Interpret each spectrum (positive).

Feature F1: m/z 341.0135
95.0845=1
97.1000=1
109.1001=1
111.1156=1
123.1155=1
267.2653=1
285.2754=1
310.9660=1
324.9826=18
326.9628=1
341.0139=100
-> Ranked ion formulas (unconfirmed): C13H9O11+, score 0.51. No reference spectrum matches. Retention 50.6 min.

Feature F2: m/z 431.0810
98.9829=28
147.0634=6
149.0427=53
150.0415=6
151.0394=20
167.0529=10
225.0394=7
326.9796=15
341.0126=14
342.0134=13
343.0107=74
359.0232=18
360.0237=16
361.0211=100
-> Reads as inorganic or metal-containing ion. This scan alone may not settle the call. (p = 0.75). Retention 50.7 min.

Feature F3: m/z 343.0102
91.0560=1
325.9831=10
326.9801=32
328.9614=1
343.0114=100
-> Reads as inorganic or metal-containing ion. This scan alone may not settle the call. (p = 0.66). Retention 50.7 min.

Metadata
Organism or sample type: Homo sapiens
Acquired on: LTQ Orbitrap Velos
Treatment: pandemic H1N1 influenza virus (Cal04)
Method: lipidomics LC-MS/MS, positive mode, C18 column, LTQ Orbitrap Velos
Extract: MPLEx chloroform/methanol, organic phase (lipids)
Strain: Calu-3
Time: 0 h
Material: cultured lung cells, lipid extract
Title: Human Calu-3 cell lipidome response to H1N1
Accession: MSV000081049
